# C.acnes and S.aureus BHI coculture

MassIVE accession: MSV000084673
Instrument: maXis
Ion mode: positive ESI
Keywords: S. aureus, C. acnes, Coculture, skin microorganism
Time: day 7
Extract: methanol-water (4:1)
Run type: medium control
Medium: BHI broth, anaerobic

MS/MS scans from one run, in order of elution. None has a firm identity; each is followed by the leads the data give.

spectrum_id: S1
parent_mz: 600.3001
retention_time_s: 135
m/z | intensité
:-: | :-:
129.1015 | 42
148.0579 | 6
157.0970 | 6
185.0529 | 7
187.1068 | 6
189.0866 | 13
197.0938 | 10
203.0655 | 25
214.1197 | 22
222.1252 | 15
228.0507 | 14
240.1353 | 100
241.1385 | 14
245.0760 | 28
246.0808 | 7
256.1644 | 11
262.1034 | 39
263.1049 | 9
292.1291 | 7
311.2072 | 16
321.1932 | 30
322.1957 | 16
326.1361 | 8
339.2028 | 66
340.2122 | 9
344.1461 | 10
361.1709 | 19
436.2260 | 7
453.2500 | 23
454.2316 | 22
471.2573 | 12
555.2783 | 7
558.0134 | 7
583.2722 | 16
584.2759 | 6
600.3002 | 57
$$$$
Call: Precursor loses NH3 to 583.2722, C5H7NO3 to 471.2573. Low-mass fragments fit 129.1015 C6H13N2O+.

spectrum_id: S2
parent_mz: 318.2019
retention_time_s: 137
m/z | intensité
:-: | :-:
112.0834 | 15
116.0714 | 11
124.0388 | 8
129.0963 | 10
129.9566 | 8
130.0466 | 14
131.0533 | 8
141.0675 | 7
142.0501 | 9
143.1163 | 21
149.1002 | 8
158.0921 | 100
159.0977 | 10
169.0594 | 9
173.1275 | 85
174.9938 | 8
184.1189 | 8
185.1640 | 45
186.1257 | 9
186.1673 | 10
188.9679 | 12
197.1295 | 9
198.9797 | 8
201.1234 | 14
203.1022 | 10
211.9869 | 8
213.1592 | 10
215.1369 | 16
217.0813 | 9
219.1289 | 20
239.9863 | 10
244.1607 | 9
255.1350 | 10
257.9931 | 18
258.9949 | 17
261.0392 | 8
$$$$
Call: Ion C14H28N3O5+, likely [M+H]+ of C14H27N3O5; structure open. (p = 0.71).
Peak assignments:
- 124.0388: C6H6NO2+
- 142.0501: C6H8NO3+
- 143.1163: C7H15N2O+
- 158.0921: C6H12N3O2+
- 169.0594: C7H9N2O3+
- 173.1275: C8H17N2O2+
- 185.1640: C10H21N2O+
- 201.1234: C9H17N2O3+
- 203.1022: C8H15N2O4+
- 213.1592: C11H21N2O2+
- 217.0813: C8H13N2O5+
Chance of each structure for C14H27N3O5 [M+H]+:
- Ser-Leu-Val, CC(C)CC(NC(=O)C(N)CO)C(=O)NC(C(=O)O)C(C)C: 9%
- Val-Leu-Ser, CC(C)CC(NC(=O)C(N)C(C)C)C(=O)NC(CO)C(=O)O: 9%
- Leu-Val-Ser, CC(C)CC(N)C(=O)NC(C(=O)NC(CO)C(=O)O)C(C)C: 6%
- something else: 76%

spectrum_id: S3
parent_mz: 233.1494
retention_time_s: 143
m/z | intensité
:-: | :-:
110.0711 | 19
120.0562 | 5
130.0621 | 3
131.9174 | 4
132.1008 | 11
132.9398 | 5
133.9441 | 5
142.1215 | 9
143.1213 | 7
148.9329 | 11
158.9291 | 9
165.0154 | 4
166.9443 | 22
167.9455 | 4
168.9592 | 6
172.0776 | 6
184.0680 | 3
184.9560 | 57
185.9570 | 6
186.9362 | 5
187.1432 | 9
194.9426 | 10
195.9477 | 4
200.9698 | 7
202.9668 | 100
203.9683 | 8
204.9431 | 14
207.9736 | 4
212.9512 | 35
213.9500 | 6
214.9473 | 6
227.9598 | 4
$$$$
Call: Reads as inorganic or metal-containing ion. (p = 0.80)

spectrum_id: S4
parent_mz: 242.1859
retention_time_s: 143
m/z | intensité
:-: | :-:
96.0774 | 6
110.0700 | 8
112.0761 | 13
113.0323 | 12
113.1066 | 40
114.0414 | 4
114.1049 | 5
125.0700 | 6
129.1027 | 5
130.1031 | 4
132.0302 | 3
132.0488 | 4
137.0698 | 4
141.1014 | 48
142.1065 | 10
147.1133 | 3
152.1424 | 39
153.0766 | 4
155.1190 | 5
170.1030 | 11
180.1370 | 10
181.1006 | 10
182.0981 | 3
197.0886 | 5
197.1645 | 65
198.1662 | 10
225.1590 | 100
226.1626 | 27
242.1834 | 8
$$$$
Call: Ion C12H24N3O2+, likely [M+H]+ of C12H23N3O2; structure open. (p = 0.84).
Peak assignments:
- 110.0700: C5H8N3+
- 112.0761: C6H10NO+
- 113.1066: C6H13N2+
- 125.0700: C6H9N2O+
- 141.1014: C7H13N2O+
- 152.1424: C10H18N+ loss of C2H6N2O2
- 180.1370: C11H18NO+ loss of CH6N2O
- 197.1645: C11H21N2O+ loss of CH3NO
- 225.1590: C12H21N2O2+ loss of NH3
- 242.1834: precursor
Chance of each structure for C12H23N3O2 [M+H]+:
- 3-(4-aminobutyl)-6-(2-methylpropyl)piperazine-2,5-dione, CC(C)CC1NC(=O)C(CCCCN)NC1=O: 25%
- 3-(4-aminobutyl)-6-[(2S)-butan-2-yl]piperazine-2,5-dione, CCC(C)C1NC(=O)C(CCCCN)NC1=O (in silico): 6%
- something else: 69%

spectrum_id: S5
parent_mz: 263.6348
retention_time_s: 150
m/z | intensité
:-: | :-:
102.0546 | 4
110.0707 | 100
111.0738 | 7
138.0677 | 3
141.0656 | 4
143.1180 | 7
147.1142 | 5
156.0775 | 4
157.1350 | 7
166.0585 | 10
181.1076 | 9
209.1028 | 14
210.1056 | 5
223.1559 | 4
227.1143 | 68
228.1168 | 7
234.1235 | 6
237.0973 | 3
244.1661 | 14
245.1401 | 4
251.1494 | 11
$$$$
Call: Not annotated.

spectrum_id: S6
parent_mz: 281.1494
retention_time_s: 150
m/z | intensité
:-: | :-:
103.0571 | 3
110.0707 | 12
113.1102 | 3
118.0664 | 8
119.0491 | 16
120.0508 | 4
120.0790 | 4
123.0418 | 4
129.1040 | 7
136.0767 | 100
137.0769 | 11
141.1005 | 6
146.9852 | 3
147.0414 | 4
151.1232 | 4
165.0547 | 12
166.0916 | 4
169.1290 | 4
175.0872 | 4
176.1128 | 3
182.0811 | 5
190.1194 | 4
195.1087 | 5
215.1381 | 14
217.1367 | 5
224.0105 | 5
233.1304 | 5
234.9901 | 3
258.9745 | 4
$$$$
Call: Ion C14H21N2O4+, likely [M+H]+ of C14H20N2O4; structure open.

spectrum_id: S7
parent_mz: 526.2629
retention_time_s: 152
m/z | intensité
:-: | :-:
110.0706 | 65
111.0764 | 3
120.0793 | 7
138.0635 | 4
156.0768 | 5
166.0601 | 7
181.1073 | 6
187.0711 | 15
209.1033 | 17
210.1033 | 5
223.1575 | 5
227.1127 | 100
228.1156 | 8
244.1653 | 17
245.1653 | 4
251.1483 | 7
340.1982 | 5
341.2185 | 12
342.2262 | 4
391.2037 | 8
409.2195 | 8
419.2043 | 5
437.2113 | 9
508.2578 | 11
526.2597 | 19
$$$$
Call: [M+H]+ of C22H35N7O8; a weak lead is CC(C)CC(NC(=O)CNC(=O)C(N)CCC(=O)O)C(=O)NC(Cc1cnc[nH]1)C(=O)NC(C)C(=O)O or something close to it. (p = 0.52).
Peak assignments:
- 110.0706: C5H8N3+
- 120.0793: C8H10N+
- 156.0768: C6H10N3O2+
- 166.0601: C7H8N3O2+
- 181.1073: C8H13N4O+
- 227.1127: C9H15N4O3+
- 244.1653: C11H22N3O3+
- 437.2113: C19H29N6O6+ loss of C3H7NO2
- 526.2597: precursor
Chance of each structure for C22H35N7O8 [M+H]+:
- CC(C)CC(NC(=O)CNC(=O)C(N)CCC(=O)O)C(=O)NC(Cc1cnc[nH]1)C(=O)NC(C)C(=O)O: 24%
- CCC(C)C(NC(=O)CNC(=O)C(N)CCC(=O)O)C(=O)NC(Cc1cnc[nH]1)C(=O)NC(C)C(=O)O (in silico): 3%
- something else: 73%

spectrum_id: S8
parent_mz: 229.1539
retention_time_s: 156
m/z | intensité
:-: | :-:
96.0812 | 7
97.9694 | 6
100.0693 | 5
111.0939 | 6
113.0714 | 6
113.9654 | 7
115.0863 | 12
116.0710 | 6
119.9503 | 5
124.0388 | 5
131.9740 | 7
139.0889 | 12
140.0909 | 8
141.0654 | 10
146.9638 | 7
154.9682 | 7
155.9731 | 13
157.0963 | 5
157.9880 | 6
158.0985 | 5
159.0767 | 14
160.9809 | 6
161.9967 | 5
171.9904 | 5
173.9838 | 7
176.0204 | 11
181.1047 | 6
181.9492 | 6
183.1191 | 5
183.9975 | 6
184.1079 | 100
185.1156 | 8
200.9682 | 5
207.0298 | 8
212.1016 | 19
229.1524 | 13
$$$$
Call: Low-mass fragments fit 141.0654 C6H9N2O2+, 115.0863 C5H11N2O+.

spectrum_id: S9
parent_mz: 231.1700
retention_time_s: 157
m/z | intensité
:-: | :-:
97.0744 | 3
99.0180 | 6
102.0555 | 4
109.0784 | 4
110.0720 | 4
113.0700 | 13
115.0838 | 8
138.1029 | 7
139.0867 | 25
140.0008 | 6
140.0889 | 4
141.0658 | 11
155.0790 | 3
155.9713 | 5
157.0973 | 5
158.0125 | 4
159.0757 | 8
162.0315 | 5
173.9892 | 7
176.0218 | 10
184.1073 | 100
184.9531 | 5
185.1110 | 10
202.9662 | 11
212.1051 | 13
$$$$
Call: Reads as inorganic or metal-containing ion. A better scan would help confirm this. (p = 0.78)

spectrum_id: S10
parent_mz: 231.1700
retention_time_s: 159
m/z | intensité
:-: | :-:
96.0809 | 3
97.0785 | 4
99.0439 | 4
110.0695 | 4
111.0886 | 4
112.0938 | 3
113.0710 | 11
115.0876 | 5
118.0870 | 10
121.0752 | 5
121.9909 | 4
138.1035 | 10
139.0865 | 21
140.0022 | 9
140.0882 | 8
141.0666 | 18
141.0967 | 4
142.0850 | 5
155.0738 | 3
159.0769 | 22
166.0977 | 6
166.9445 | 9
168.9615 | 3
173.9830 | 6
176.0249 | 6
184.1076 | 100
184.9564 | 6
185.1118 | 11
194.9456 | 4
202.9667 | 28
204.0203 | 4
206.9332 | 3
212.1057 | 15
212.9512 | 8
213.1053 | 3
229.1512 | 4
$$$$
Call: Reads as inorganic or metal-containing ion. A better scan would help confirm this. (p = 0.78)

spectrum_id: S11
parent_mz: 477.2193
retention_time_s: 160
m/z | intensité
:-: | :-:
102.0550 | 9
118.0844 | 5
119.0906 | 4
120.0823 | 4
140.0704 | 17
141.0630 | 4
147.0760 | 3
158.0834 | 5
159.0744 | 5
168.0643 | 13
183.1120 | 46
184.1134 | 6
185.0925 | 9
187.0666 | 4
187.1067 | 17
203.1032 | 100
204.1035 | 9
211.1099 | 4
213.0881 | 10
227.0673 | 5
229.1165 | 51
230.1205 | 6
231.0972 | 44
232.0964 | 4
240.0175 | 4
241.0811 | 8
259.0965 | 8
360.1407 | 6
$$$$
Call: Ion C19H33N4O10+, likely [M+H]+ of C19H32N4O10; structure open. Likely class: Polypeptides. (p = 0.97).
Peak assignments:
- 102.0550: C4H8NO2+
- 140.0704: C7H10NO2+
- 168.0643: C8H10NO3+
- 183.1120: C9H15N2O2+
- 187.1067: C8H15N2O3+
- 229.1165: C10H17N2O4+
- 231.0972: C9H15N2O5+
- 241.0811: C10H13N2O5+
Chance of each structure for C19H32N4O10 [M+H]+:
- CC(C)C(NC(=O)C(CCC(=O)O)NC(=O)C(CCC(=O)O)NC(=O)C(N)C(C)O)C(=O)O (in silico): 14%
- something else: 86%

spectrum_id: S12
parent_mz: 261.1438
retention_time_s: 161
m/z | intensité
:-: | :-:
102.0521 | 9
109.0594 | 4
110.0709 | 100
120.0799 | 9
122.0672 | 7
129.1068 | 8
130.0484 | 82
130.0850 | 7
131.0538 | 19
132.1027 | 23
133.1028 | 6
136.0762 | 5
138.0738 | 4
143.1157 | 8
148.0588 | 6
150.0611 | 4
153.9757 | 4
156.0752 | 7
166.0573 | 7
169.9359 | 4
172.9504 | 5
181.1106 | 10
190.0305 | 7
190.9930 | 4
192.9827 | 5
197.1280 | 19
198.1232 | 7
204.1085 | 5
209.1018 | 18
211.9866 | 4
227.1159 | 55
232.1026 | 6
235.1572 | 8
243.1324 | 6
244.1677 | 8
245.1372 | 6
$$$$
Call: Ion formula probably C11H21N2O5+. Possibly formed in the source.

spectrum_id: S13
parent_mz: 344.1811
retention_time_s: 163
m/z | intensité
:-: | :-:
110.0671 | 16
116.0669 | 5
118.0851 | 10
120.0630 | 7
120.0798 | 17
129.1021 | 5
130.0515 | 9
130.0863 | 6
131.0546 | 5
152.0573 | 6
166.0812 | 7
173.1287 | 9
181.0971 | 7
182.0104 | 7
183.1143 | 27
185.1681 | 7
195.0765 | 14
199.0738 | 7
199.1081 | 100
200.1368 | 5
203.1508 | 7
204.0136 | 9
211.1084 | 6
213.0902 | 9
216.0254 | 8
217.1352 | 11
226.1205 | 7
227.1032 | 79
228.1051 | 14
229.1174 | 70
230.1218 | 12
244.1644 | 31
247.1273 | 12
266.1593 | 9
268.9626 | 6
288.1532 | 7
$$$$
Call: Ion C15H26N3O6+, likely [M+H]+ of C15H25N3O6; structure open.

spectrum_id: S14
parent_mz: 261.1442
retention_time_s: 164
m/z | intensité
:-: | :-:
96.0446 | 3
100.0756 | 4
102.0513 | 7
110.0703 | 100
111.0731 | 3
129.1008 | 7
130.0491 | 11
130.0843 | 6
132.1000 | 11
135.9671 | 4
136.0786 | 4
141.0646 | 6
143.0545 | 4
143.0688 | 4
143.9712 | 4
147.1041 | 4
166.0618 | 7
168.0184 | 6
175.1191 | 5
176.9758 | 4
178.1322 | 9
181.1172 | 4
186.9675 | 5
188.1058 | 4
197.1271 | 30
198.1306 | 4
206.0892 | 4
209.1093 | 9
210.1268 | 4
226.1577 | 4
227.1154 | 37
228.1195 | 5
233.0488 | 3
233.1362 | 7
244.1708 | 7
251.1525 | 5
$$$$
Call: Precursor loses CH2O2 + H2O to 197.1271. Low-mass fragments fit 141.0646 C6H9N2O2+, 130.0491 C5H8NO3+, 110.0703 C5H8N3+.

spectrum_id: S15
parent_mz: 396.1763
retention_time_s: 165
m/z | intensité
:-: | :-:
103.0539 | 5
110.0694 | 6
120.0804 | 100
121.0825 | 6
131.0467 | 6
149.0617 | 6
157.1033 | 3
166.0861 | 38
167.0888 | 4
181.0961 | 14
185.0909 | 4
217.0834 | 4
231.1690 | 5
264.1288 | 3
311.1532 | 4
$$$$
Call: Ion C18H26N3O7+, likely [M+H]+ of C18H25N3O7; structure open. (p = 0.81).
Peak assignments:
- 103.0539: C8H7+
- 120.0804: C8H10N+
- 166.0861: C9H12NO2+
- 181.0961: C9H13N2O2+

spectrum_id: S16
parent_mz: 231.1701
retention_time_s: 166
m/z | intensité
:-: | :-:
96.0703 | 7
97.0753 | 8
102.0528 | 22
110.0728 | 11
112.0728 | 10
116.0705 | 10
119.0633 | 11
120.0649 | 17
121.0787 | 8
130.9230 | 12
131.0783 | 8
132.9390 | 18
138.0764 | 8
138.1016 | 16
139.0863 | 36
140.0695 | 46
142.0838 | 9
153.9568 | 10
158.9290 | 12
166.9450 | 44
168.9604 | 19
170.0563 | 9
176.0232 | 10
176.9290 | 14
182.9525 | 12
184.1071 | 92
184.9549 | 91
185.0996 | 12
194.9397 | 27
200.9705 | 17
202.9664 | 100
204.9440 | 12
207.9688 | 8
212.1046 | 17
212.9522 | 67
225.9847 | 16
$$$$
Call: Reads as inorganic or metal-containing ion. A better scan would help confirm this. (p = 0.78)
